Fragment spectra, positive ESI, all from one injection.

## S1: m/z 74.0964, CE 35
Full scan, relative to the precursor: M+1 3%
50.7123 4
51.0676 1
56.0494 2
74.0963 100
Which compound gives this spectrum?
Composition C4H12N+; not identified further. This scan alone may not settle the call. tR 3.8 min.

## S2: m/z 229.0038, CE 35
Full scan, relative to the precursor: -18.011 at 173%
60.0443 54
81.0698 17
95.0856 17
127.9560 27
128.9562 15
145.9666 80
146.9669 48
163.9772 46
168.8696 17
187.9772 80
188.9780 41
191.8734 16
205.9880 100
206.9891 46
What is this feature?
Reads as inorganic or metal-containing ion. This scan alone may not settle the call. Confidence 0.78. tR 3.2 min.

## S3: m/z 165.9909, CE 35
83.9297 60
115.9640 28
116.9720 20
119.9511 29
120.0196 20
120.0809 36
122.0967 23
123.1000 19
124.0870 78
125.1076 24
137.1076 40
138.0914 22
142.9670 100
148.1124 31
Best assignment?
Not annotated. tR 4.1 min.

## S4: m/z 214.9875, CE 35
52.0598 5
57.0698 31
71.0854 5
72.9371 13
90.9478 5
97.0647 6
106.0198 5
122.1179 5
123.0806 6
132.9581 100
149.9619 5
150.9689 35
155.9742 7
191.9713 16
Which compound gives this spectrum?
Reads as inorganic or metal-containing ion. Confidence 0.80. tR 4.4 min.

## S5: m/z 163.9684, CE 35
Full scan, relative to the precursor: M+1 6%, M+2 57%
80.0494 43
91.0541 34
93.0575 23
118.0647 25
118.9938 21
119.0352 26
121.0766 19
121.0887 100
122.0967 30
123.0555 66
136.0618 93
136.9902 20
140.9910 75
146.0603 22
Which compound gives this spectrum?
No confident match or formula. tR 4.1 min.

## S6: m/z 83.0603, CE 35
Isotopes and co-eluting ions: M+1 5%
50.7124 2
52.7567 1
55.0541 1
56.0495 12 C3H6N+ (HCN lost)
60.5356 1
81.4144 1
83.0604 100 precursor
Annotation?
C4H7N2+; most likely C4H6N2 as [M+H]+. No structure assigned. Class: Azoles. This scan alone may not settle the call. Confidence 0.90. tR 3.8 min.
Candidates for C4H6N2 [M+H]+, with the chance of each: Fomepizole, Cc1cn[nH]c1, p=0.47; 4-methylimidazole, Cc1cnc[nH]1, p=0.05; N-methylpyrazole, Cn1cccn1, p=0.03; not listed, p=0.45

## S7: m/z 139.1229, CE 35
57.0699 4 C4H9+ (C4H6N2 lost)
69.0447 2 C3H5N2+ (C5H10 lost)
82.0525 2
83.0603 17 C4H7N2+ (C4H8 lost)
93.0446 6
97.0647 4
98.0713 2
109.0760 4 C6H9N2+ (C2H6 lost)
111.0553 4
112.0394 2
121.0397 14
123.0918 17 C7H11N2+ (CH4 lost)
124.0996 12
139.1230 100 precursor
Identity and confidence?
Composition C8H15N2+; not identified further. This scan alone may not settle the call. Confidence 0.97. The spectrum may be mixed. tR 3.1 min.

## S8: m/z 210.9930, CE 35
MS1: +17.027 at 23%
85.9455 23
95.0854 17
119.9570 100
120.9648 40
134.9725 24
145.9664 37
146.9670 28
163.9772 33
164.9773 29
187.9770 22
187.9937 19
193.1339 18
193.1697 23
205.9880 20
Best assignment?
Reads as inorganic or metal-containing ion. Confidence 0.80. tR 3.3 min.

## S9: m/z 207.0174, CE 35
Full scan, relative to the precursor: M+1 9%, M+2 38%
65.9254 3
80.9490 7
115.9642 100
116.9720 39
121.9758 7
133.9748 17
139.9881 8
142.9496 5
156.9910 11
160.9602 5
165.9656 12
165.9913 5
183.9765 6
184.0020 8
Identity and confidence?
Reads as inorganic or metal-containing ion. Confidence 0.80. tR 4.4 min.

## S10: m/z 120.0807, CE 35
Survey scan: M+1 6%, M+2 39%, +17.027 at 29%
65.0386 5 C5H5+ (C3H5N lost)
77.0386 6 C6H5+ (C2H5N lost)
80.0495 2 C5H6N+ (C3H4 lost)
91.0543 4 C7H7+ (CH3N lost)
92.0495 6 C6H6N+ (C2H4 lost)
93.0699 4 C7H9+ (HCN lost)
95.0492 15
96.9952 4
104.0495 4 C7H6N+ (CH4 lost)
105.0448 5
105.0574 3 C7H7N+•
110.0601 8
118.0651 2
120.0809 100 precursor
Which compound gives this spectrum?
Composition C8H10N+; not identified further. Confidence 1.00. tR 3.3 min.

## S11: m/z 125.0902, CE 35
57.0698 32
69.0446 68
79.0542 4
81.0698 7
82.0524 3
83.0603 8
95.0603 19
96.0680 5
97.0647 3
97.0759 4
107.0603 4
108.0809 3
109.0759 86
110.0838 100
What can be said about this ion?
Composition C6H10N3+; not identified further. The selected precursor is its M+1 isotope peak. tR 3.3 min.

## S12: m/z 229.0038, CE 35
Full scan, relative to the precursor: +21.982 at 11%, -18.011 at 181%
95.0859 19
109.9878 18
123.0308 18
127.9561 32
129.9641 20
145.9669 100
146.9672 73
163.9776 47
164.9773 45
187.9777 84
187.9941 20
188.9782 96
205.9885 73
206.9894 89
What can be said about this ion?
Reads as inorganic or metal-containing ion. Confidence 0.80. tR 4.2 min.

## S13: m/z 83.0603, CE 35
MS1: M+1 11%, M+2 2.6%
50.7116 1
55.0542 1
56.0494 14 C3H6N+ (HCN lost)
83.0603 100 precursor
What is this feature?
Composition C4H7N2+; not identified further. Class: Azoles. May be an in-source fragment. Confidence 1.00. tR 3.2 min.

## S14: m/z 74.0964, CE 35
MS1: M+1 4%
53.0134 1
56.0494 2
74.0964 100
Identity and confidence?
Ion formula probably C4H12N+. This scan alone may not settle the call. tR 3.1 min.

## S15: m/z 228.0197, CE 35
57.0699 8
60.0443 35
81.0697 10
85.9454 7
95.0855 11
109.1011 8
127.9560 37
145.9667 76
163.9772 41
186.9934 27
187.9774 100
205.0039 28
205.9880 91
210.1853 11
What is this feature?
Reads as inorganic or metal-containing ion. This scan alone may not settle the call. Confidence 0.78. The spectrum may be mixed. tR 3.2 min.

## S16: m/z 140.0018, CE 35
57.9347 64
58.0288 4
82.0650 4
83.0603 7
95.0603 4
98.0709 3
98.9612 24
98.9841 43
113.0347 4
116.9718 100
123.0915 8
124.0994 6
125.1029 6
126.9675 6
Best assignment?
Reads as inorganic or metal-containing ion. Confidence 0.80. The spectrum may be mixed. tR 4.4 min.

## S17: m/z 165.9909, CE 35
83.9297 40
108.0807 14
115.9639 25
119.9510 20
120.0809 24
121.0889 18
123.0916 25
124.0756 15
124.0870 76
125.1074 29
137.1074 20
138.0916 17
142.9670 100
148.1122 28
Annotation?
No confident match or formula. tR 3.2 min.

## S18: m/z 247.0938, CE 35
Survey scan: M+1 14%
136.0618 100 C5H6N5+
247.0942 16 precursor
Which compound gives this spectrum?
Ion formula probably C10H11N6O2+. Confidence 0.65. tR 4.2 min.

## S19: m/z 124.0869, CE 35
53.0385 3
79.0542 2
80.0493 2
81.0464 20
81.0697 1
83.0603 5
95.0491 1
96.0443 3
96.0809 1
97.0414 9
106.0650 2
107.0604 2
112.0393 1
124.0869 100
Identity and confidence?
C6H10N3+; most likely C6H9N3 as [M+H]+. No structure assigned. The spectrum may be mixed. tR 3.4 min.

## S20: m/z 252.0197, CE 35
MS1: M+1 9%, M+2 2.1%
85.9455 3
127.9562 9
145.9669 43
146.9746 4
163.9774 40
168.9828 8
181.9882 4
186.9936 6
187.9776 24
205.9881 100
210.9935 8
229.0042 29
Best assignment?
Reads as inorganic or metal-containing ion. Confidence 0.80. tR 3.3 min.

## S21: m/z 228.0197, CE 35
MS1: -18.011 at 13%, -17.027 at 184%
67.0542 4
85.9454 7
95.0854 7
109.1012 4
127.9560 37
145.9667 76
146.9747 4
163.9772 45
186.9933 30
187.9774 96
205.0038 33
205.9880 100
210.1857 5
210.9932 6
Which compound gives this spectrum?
Reads as inorganic or metal-containing ion. Confidence 0.80. tR 4.2 min.

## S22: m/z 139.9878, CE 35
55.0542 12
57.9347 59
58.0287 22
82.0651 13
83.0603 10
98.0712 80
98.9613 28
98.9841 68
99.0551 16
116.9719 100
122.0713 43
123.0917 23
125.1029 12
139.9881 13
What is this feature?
Unassigned. The spectrum may be mixed. tR 3.2 min.

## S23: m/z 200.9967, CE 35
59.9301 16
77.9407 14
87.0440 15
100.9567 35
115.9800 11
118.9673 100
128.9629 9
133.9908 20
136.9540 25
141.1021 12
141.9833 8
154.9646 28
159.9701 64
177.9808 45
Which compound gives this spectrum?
Reads as inorganic or metal-containing ion. Confidence 0.80. tR 4.3 min.

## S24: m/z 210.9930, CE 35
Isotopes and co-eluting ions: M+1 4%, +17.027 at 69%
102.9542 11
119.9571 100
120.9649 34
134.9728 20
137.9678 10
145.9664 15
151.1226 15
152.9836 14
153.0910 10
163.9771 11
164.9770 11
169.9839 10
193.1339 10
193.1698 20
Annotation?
Reads as inorganic or metal-containing ion. Confidence 0.80. tR 4.4 min.

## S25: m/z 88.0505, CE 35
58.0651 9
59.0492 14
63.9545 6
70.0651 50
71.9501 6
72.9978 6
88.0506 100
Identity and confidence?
Small ions: 59.0492 C3H7O+. The spectrum may be mixed. tR 3.5 min.

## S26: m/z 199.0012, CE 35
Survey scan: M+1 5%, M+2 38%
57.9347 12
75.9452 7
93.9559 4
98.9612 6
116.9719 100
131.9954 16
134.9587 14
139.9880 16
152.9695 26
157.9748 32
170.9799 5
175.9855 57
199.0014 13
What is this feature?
Reads as inorganic or metal-containing ion. Confidence 0.80. tR 4.4 min.

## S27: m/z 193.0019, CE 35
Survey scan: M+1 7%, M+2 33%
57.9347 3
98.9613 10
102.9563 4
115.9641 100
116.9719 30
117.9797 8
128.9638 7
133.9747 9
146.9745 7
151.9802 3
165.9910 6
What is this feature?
Reads as inorganic or metal-containing ion. Confidence 0.80. tR 3.7 min.

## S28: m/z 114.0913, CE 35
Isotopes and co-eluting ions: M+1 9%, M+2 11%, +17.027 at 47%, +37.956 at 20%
55.0178 3 C3H3O+ (C3H9N lost)
55.0542 14 C4H7+ (C2H5NO lost)
58.0651 3 C3H8N+ (C3H4O lost)
60.0443 15 C2H6NO+ (C4H6 lost)
60.0555 4
69.0698 4 C5H9+ (CH3NO lost)
72.0807 16 C4H10N+ (C2H2O lost)
73.0647 5 C4H9O+ (C2H3N lost)
79.0542 4 C6H7+ (H2O + NH3 lost)
80.0494 3 C5H6N+ (CH6O lost)
86.0601 2 C4H8NO+ (C2H4 lost)
96.0807 4 C6H10N+ (H2O lost)
97.0760 23
114.0913 100 precursor
What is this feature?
Composition C6H12NO+; not identified further. Confidence 1.00. tR 3.1 min.

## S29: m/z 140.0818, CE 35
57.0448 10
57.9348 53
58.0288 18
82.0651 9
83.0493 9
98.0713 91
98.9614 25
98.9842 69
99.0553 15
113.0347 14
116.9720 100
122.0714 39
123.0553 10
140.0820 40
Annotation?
Composition C6H10N3O+; not identified further. This scan alone may not settle the call. The spectrum may be mixed. tR 3.4 min.

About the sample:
Species: Homo sapiens
Mass spectrometer: Thermo Orbitrap Fusion Lumos Tribrid
Sample metadata: clinical group: leukemia; method: HILIC positive mode; material: pre-infusion CD19 CAR-T cells; outcome: Long term responders; sample source: CAR-T cells
Project: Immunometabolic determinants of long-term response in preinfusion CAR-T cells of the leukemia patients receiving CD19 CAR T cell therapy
